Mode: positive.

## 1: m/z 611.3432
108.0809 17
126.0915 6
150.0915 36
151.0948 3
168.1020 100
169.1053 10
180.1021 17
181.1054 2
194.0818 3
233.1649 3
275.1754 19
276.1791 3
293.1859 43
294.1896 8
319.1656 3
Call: Tentative composition C33H47N4O7+. (p = 0.85). It comes off at 235 s.
Peaks:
  293.1859 = C16H25N2O3+
  275.1754 = C16H23N2O2+
  180.1021 = C10H14NO2+
  168.1020 = C9H14NO2+
  150.0915 = C9H12NO+
  126.0915 = C7H12NO+
  108.0809 = C7H10N+

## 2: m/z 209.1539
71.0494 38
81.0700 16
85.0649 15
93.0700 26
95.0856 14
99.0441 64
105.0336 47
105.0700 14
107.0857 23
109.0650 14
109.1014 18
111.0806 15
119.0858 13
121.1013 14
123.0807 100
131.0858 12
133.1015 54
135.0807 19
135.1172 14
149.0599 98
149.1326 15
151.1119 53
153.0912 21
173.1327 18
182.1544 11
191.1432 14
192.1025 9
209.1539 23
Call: Ion C13H21O2+, likely [M+H]+ of C13H20O2; structure open. (p = 0.78). It comes off at 238 s.
Peaks:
  209.1539 = precursor
  191.1432 = C13H19O+
  173.1327 = C13H17+
  153.0912 = C9H13O2+
  151.1119 = C10H15O+
  149.1326 = C11H17+
  135.1172 = C10H15+
  135.0807 = C9H11O+
  133.1015 = C10H13+
  131.0858 = C10H11+
  123.0807 = C8H11O+
  121.1013 = C9H13+
  119.0858 = C9H11+
  111.0806 = C7H11O+
  109.1014 = C8H13+
  109.0650 = C7H9O+
  107.0857 = C8H11+
  105.0700 = C8H9+
  105.0336 = C7H5O+
  99.0441 = C5H7O2+
  95.0856 = C7H11+
  93.0700 = C7H9+
  85.0649 = C5H9O+
  81.0700 = C6H9+
  71.0494 = C4H7O+
Structure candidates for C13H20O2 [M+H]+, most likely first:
  CC(=O)C=CC12OC1(C)CCCC2(C)C, p=0.22
  3,5,5-trimethyl-4-(3-oxobutyl)cyclohex-2-en-1-one, CC(=O)CCC1C(C)=CC(=O)CC1(C)C, p=0.09
  something else, p=0.69

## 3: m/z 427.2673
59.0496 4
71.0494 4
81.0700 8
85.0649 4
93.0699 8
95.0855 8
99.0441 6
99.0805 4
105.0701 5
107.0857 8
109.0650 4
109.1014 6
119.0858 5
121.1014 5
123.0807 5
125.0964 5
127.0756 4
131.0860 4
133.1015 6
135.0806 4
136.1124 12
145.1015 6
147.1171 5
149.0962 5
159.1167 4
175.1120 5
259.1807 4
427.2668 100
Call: Fragments with one fitting formula: 159.1167 C12H15+, 149.0962 C10H13O+, 147.1171 C11H15+, 145.1015 C11H13+, 136.1124 C9H14N+, 135.0806 C9H11O+, 133.1015 C10H13+, 131.0860 C10H11+, 127.0756 C7H11O2+, 125.0964 C8H13O+, 123.0807 C8H11O+, 121.1014 C9H13+, 119.0858 C9H11+, 109.1014 C8H13+, 109.0650 C7H9O+, 107.0857 C8H11+, 105.0701 C8H9+, 99.0805 C6H11O+, 99.0441 C5H7O2+, 95.0855 C7H11+, 93.0699 C7H9+, 85.0649 C5H9O+, 81.0700 C6H9+, 71.0494 C4H7O+, 59.0496 C3H7O+. Formula: undetermined. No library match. It comes off at 239 s.

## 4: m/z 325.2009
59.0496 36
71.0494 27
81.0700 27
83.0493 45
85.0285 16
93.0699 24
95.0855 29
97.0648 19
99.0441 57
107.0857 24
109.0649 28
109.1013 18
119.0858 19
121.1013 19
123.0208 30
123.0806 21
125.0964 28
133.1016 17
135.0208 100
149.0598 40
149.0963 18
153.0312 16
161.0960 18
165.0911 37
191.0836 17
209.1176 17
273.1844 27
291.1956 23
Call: The ion is C18H29O5+. A better scan would help confirm this. (p = 0.94). It comes off at 238 s.
Peaks:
  209.1176 = C12H17O3+
  165.0911 = C10H13O2+
  161.0960 = C11H13O+
  149.0963 = C10H13O+
  149.0598 = C9H9O2+
  133.1016 = C10H13+
  125.0964 = C8H13O+
  123.0806 = C8H11O+
  121.1013 = C9H13+
  119.0858 = C9H11+
  109.1013 = C8H13+
  109.0649 = C7H9O+
  107.0857 = C8H11+
  99.0441 = C5H7O2+
  97.0648 = C6H9O+
  95.0855 = C7H11+
  93.0699 = C7H9+
  85.0285 = C4H5O2+
  83.0493 = C5H7O+
  81.0700 = C6H9+
  71.0494 = C4H7O+
  59.0496 = C3H7O+

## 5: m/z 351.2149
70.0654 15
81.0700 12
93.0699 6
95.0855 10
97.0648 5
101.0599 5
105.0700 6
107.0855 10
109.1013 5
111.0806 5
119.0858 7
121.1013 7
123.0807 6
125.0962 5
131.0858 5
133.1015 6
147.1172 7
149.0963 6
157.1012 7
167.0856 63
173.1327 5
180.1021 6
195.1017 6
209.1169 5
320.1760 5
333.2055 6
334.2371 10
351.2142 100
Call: Fragments with one fitting formula: 173.1327 C13H17+, 157.1012 C12H13+, 149.0963 C10H13O+, 147.1172 C11H15+, 133.1015 C10H13+, 131.0858 C10H11+, 125.0962 C8H13O+, 123.0807 C8H11O+, 121.1013 C9H13+, 119.0858 C9H11+, 111.0806 C7H11O+, 109.1013 C8H13+, 107.0855 C8H11+, 105.0700 C8H9+, 101.0599 C5H9O2+, 97.0648 C6H9O+, 95.0855 C7H11+, 93.0699 C7H9+, 81.0700 C6H9+, 70.0654 C4H8N+. Often a marker: 70.0654 (proline immonium); isomers are possible. Formula: undetermined. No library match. It comes off at 237 s.

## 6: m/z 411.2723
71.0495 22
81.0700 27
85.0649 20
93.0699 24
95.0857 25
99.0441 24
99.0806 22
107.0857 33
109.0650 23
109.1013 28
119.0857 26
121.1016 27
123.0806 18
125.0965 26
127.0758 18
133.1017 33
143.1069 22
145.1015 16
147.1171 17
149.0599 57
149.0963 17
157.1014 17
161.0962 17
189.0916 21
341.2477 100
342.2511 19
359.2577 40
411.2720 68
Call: Fragments with one fitting formula: 157.1014 C12H13+, 149.0963 C10H13O+, 147.1171 C11H15+, 145.1015 C11H13+, 143.1069 C8H15O2+, 133.1017 C10H13+, 127.0758 C7H11O2+, 125.0965 C8H13O+, 123.0806 C8H11O+, 121.1016 C9H13+, 119.0857 C9H11+, 109.1013 C8H13+, 109.0650 C7H9O+, 107.0857 C8H11+, 99.0806 C6H11O+, 99.0441 C5H7O2+, 95.0857 C7H11+, 93.0699 C7H9+, 85.0649 C5H9O+, 81.0700 C6H9+, 71.0495 C4H7O+. Formula: undetermined. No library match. It comes off at 239 s.

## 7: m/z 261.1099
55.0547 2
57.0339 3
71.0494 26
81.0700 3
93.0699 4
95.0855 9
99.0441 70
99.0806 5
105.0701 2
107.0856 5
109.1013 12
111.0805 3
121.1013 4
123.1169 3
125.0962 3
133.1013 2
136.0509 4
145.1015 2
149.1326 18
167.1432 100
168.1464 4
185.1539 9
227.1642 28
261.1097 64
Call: The ion is C13H18NaO4+. Another ion of the same compound would help confirm this. It comes off at 237 s.

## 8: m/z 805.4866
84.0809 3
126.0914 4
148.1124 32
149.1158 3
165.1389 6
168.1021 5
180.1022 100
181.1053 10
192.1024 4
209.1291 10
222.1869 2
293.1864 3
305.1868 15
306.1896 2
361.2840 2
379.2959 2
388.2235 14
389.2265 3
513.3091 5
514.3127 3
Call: Fragments with one fitting formula: 165.1389 C10H17N2+, 148.1124 C10H14N+. Formula: undetermined. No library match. It comes off at 238 s.

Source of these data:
Species: Homo sapiens
Mass spectrometer: Q Exactive
Study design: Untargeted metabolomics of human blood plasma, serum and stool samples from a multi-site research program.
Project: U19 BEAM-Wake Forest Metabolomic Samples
Tags: Serum, Plasma, Fecal
MassIVE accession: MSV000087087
